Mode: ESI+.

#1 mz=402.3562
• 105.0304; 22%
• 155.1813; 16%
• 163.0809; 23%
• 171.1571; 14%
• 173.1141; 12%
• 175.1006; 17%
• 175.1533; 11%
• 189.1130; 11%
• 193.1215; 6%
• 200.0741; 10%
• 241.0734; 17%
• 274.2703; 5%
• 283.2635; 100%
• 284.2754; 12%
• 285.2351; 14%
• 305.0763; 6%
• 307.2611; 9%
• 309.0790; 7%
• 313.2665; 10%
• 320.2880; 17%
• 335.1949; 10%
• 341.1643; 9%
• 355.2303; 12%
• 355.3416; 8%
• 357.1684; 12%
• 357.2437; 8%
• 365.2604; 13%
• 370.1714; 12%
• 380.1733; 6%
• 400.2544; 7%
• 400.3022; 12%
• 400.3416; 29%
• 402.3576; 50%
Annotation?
Candidate ion formulas, none certain: C23H48NO4+ (score 0.19, explains 32%). By mass alone: 155.1813 C11H23+. Observed at 6.1 min.

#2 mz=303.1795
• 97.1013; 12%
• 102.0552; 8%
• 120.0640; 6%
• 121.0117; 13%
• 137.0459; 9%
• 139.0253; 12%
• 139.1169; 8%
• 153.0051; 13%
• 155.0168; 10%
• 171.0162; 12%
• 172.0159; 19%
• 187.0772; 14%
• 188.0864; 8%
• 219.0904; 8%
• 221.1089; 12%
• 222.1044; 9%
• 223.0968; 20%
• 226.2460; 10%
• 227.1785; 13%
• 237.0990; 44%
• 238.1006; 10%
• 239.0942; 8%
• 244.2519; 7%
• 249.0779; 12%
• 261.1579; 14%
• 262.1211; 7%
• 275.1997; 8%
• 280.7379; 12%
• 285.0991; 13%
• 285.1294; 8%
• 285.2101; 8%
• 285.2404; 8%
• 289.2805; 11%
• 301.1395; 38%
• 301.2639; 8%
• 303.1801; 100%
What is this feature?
By mass alone: 102.0552 C4H8NO2+, 97.1013 C7H13+. Observed at 6.2 min.

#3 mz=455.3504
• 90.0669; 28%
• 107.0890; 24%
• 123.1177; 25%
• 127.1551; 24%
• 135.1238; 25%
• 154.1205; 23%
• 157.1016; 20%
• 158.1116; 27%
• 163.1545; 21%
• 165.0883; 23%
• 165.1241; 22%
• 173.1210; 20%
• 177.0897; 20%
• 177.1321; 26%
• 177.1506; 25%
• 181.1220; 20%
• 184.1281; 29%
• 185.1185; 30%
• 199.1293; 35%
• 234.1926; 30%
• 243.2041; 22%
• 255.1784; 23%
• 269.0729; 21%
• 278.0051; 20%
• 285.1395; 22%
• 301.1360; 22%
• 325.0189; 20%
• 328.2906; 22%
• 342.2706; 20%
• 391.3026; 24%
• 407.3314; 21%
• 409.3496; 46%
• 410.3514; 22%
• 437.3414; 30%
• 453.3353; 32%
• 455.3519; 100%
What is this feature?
The ion is C30H47O3+. Much of the strong signal is not assigned to this ion. Observed at 6.2 min.

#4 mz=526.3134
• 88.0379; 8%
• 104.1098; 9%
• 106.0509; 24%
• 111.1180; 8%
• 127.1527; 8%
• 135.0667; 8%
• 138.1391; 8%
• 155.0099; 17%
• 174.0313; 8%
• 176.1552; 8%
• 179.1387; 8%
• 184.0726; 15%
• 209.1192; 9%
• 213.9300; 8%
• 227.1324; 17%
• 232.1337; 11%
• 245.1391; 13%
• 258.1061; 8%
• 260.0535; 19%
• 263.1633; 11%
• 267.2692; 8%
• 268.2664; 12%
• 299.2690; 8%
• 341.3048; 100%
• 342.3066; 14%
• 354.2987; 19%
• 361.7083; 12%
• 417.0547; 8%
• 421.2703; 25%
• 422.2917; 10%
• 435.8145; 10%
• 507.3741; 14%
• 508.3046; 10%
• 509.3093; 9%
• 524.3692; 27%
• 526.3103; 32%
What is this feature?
Likely the lipid LPS 18:0 (C24H48NO9P, [M+H]+). (p = 0.75). Observed at 6.5 min.
Peaks:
  526.3103 C24H49NO9P+ (precursor)
  508.3046 C24H47NO8P+ (loss of H2O)
  422.2917 C24H40NO5+
  421.2703 C21H42O6P+
  354.2987 C21H40NO3+
  341.3048 C21H41O3+
  268.2664 C17H34NO+
  267.2692 C18H35O+
  263.1633 C16H23O3+
  245.1391 C12H21O5+
  232.1337 C14H18NO2+
  209.1192 C12H17O3+
  184.0726 C5H15NO4P+
  174.0313 C6H9NO3P+
  155.0099 C3H8O5P+
  135.0667 C5H11O4+
  111.1180 C8H15+
  106.0509 C3H8NO3+
  88.0379 C3H6NO2+

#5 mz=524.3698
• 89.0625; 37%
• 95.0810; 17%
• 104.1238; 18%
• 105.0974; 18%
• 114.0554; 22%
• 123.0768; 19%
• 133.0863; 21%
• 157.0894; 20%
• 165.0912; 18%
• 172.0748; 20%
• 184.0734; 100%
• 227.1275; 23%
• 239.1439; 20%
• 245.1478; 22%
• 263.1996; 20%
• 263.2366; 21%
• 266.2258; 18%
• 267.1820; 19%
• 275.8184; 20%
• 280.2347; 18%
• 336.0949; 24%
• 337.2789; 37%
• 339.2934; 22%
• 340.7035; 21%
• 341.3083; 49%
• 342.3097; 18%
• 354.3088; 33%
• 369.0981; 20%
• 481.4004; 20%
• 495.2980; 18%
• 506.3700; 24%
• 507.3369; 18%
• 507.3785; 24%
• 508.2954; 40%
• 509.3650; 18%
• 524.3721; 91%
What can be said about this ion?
Ion formula probably C26H55NO7P+. (p = 0.69). Observed at 6.5 min.
Peaks:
  524.3721 C26H55NO7P+ (precursor)
  263.2366 C18H31O+
  263.1996 C17H27O2+
  239.1439 C17H19O+
  227.1275 C12H19O4+
  184.0734 C5H15NO4P+
  165.0912 C10H13O2+
  114.0554 C5H8NO2+

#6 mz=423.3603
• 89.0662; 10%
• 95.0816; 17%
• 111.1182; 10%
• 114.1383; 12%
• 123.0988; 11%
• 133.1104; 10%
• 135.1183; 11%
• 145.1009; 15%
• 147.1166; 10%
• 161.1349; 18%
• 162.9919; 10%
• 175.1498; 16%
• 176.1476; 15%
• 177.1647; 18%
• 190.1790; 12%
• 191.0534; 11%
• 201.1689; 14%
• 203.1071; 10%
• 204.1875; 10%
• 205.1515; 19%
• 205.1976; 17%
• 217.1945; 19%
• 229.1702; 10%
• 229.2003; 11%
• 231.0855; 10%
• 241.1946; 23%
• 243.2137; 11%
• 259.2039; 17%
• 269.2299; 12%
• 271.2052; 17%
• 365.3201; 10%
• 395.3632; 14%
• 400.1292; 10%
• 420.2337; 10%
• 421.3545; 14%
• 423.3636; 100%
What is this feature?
Ion formula probably C30H47O+. A better scan would help confirm this. Observed at 6.6 min.

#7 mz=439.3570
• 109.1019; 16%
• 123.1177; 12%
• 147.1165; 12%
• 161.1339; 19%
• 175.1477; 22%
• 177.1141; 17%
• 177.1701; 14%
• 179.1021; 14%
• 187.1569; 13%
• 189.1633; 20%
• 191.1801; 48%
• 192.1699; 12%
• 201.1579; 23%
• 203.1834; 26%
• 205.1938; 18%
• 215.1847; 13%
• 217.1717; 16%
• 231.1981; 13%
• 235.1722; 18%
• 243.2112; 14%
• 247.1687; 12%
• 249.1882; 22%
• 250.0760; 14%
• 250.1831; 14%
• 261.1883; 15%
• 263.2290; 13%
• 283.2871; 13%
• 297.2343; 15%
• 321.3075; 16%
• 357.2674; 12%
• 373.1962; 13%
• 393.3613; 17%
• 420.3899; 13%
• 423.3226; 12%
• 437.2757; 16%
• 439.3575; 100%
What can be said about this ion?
The ion is C30H47O2+. Much of the strong signal is not assigned to this ion. Observed at 7.1 min.

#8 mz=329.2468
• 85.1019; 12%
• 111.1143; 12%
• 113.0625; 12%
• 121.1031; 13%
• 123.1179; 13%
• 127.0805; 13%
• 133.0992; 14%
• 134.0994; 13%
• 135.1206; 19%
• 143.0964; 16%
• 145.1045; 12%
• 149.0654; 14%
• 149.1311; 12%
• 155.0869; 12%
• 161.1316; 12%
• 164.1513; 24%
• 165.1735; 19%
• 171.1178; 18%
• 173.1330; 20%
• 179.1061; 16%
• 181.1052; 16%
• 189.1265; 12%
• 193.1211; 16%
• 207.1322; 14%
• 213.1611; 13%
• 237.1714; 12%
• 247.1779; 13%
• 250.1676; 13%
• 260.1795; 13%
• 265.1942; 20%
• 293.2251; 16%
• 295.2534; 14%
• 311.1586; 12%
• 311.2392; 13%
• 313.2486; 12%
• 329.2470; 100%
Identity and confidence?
Ion formula probably C22H33O2+. Much of the strong signal is not assigned to this ion. Observed at 7.2 min.

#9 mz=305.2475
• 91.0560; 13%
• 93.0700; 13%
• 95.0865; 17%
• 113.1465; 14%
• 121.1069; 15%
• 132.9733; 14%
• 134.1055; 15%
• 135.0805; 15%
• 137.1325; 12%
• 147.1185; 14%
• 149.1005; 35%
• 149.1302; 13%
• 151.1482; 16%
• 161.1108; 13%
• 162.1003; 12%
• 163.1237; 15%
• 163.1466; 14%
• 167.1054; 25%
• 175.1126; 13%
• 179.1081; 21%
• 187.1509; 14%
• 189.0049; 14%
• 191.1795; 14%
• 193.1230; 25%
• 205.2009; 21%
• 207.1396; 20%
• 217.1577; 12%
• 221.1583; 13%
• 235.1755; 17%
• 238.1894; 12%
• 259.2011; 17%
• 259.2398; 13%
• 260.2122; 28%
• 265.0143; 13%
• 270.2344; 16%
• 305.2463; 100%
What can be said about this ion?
Ion formula probably C20H33O2+. (p = 0.88). Observed at 7.3 min.
Peaks:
  305.2463 C20H33O2+ (precursor)
  259.2398 C19H31+ (loss of CH2O2)
  217.1577 C15H21O+ (loss of C5H12O)
  207.1396 C13H19O2+ (loss of C7H14)
  193.1230 C12H17O2+
  191.1795 C14H23+
  179.1081 C11H15O2+
  175.1126 C12H15O+
  167.1054 C10H15O2+
  163.1466 C12H19+
  151.1482 C11H19+
  147.1185 C11H15+
  137.1325 C10H17+
  135.0805 C9H11O+
  95.0865 C7H11+
  93.0700 C7H9+
  91.0560 C7H7+

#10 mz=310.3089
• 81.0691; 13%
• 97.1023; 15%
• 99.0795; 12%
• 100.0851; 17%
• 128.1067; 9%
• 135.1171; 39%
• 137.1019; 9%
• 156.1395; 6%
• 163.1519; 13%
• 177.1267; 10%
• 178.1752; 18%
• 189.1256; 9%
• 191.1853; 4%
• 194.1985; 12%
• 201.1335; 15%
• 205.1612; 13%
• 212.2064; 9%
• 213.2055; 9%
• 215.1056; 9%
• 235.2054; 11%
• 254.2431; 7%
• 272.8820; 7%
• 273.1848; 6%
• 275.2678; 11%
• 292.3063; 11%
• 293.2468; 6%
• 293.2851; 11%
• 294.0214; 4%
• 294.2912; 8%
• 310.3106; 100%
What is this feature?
Ion formula probably C20H40NO+. This spectrum alone may not be enough to confirm it. Observed at 7.8 min.

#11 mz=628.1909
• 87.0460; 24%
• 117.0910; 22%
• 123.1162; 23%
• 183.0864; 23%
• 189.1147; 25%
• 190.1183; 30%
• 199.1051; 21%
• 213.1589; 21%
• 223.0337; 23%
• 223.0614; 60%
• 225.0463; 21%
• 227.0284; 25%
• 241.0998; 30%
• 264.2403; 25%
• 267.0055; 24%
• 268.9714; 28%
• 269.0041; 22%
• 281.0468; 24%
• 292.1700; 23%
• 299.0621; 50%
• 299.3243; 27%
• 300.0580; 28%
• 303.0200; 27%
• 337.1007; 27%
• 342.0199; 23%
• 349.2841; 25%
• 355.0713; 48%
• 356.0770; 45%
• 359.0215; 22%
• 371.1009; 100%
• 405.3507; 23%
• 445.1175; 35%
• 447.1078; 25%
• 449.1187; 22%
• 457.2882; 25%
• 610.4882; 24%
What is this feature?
By mass alone: 87.0460 C4H7O2+. Observed at 8.2 min.

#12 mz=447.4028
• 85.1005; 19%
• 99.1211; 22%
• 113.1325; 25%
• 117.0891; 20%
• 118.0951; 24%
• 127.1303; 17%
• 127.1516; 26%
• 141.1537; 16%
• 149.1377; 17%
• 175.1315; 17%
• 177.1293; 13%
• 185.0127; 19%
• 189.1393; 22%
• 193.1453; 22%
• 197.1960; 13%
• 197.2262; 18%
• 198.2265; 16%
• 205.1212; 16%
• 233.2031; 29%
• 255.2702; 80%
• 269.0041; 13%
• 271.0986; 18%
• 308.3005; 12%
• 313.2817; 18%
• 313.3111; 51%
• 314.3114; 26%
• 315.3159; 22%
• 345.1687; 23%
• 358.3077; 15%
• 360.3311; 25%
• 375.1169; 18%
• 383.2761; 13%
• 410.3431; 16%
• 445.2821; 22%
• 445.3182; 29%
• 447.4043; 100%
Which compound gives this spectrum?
By mass alone: 113.1325 C8H17+, 85.1005 C6H13+. Observed at 8.6 min.

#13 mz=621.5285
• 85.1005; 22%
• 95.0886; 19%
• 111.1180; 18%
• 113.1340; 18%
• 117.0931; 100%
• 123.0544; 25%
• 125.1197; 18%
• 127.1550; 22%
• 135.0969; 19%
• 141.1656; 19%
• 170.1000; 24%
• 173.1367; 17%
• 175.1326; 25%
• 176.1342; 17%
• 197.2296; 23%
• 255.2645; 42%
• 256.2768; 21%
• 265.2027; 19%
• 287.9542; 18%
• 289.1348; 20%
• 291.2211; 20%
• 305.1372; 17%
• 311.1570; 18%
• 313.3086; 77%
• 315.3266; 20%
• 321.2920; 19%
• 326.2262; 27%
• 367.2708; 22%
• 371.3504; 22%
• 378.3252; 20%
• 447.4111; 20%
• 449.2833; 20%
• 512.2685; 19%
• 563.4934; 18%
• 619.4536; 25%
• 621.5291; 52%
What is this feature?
By mass alone: 141.1656 C10H21+, 113.1340 C8H17+, 111.1180 C8H15+, 85.1005 C6H13+. Observed at 9.1 min.

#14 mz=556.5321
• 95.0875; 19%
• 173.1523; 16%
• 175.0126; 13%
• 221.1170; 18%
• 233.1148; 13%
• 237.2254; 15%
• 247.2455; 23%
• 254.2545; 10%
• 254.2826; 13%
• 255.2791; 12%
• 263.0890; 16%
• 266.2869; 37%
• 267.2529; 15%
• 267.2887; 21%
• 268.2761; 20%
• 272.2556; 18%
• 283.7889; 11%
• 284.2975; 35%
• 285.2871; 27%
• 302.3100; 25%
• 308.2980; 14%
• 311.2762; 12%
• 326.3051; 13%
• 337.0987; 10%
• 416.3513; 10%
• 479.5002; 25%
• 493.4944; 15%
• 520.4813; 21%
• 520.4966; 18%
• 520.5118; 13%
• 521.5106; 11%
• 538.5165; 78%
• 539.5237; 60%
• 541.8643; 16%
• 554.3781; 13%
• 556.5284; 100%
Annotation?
A weak lead: Cer 34:0;O3, C34H69NO4, [M+H]+. Observed at 9.4 min.

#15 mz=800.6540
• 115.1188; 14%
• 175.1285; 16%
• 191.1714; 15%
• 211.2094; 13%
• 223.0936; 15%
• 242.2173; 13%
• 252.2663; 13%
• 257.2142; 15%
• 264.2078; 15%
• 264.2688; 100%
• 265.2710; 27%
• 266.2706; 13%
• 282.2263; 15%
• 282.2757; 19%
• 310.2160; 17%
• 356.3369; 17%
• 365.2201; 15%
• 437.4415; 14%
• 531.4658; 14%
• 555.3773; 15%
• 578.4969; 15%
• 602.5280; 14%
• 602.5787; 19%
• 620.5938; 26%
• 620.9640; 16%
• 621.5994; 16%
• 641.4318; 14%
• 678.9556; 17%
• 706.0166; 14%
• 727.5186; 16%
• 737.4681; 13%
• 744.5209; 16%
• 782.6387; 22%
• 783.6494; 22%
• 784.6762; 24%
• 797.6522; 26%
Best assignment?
Neutral losses: H2O to 782.6387, C6H12O6 to 620.5938. Observed at 9.4 min.

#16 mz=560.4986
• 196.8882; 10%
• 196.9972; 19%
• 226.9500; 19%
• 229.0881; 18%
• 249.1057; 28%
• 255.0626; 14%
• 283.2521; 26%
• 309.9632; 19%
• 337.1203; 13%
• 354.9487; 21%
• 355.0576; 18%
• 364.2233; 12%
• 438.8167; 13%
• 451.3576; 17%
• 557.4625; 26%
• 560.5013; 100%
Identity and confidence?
The ion is C34H67NNaO3+. This ion alone may not settle the call. Observed at 9.9 min.

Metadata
Source given for the study: Homo sapiens
Mass spectrometer: maXis
Study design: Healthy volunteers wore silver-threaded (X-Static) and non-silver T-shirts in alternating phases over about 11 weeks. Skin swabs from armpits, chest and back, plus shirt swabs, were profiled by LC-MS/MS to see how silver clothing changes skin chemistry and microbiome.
Time: Week 11
Method: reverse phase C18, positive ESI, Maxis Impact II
Material: shirt swab
Title: Lululemon clothes study
Repository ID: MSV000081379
